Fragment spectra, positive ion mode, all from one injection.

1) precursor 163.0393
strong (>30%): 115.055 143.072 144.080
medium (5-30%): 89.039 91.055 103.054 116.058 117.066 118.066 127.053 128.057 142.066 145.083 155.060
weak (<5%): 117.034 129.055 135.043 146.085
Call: Best ion formula, uncertain: C9H7O3+. Possibly formed in the source. Some main peaks are unassigned, so the spectrum may be mixed. tR 3.7 min.

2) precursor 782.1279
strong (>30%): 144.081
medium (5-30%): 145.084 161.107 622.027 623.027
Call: By mass alone: 161.107 C10H13N2+, 144.081 C10H10N+. tR 3.7 min.

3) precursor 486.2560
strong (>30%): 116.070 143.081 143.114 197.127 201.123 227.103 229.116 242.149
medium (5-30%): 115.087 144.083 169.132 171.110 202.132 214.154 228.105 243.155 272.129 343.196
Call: By mass alone: 143.081 C6H11N2O2+, 116.070 C5H10NO2+, 115.087 C5H11N2O+. tR 3.9 min.

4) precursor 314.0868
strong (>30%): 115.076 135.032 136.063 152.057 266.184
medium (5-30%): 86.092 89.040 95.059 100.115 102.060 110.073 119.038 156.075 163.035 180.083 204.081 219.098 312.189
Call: [M+Na]+ of C12H13N5O4; best candidate, uncertain: Toyocamycin, N#Cc1cn(C2OC(CO)C(O)C2O)c2ncnc(N)c12. Confidence 0.58. tR 3.8 min.
Annotated peaks: 95.059 C3H8N2Na+ | 115.076 C6H11O2+ | 135.032 C7H5NO2+• | 152.057 C5H6N5O+ | 163.035 C5H6N3NaO2+•
Ranked candidates for C12H13N5O4 [M+Na]+: Toyocamycin, N#Cc1cn(C2OC(CO)C(O)C2O)c2ncnc(N)c12 0.58 | something else 0.42

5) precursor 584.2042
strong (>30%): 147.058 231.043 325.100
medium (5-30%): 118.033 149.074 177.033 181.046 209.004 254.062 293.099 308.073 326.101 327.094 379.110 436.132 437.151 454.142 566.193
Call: Best ion formula, uncertain: C21H38N5O10S2+. Confidence 0.52. tR 4.0 min.
Annotated peaks: 118.033 C4H8NOS+ | 147.058 C5H11N2OS+ | 149.074 C5H13N2OS+ | 566.193 C21H36N5O9S2+

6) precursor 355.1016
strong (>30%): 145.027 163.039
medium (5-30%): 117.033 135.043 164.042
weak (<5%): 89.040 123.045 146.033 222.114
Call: Likely Chlorogenic Acid, O=C(C=Cc1ccc(O)c(O)c1)OC1CC(O)(C(=O)O)CC(O)C1O (C16H18O9, [M+H]+). Likely class: Cinnamic acids and derivatives. Confidence 0.83. tR 3.8 min.
Annotated peaks: 117.033 C8H5O+ | 135.043 C8H7O2+ (*C=Cc1ccc(O)c(O)c1) | 145.027 C9H5O2+ | 163.039 C9H7O3+ caffeoyl acylium
Ranked candidates for C16H18O9 [M+H]+: Chlorogenic Acid, O=C(C=Cc1ccc(O)c(O)c1)OC1CC(O)(C(=O)O)CC(O)C1O 0.83 | Cryptochlorogenic acid, O=C(C=Cc1ccc(O)c(O)c1)OC1C(O)CC(O)(C(=O)O)CC1O 0.04 | something else 0.13

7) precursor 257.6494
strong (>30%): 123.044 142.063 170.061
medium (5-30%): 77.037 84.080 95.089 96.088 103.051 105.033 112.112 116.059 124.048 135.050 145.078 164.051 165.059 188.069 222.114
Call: Unassigned. tR 4.0 min.

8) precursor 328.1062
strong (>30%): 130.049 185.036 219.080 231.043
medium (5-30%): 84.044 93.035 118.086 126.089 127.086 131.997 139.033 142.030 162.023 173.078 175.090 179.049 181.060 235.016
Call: By mass alone: 130.049 C5H8NO3+, 118.086 C5H12NO2+, 84.044 C4H6NO+. Possible markers: 84.044 (glutamate or glutamine fragment). tR 3.7 min.

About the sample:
Organism: Solanum tuberosum
Acquired on: maXis Impact
Study design: Metabolites of potato tubers were profiled by C18 LC-MS/MS in positive mode. Six potato types with white, red or purple flesh were compared after six processing methods (raw, baked, fried, chipped, microwaved, steamed), with three replicates each.
Strain: Purple Majesty
Method: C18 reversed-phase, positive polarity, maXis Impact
Treatment: raw (unprocessed)
Flesh color: Purple
Material: potato tuber
Data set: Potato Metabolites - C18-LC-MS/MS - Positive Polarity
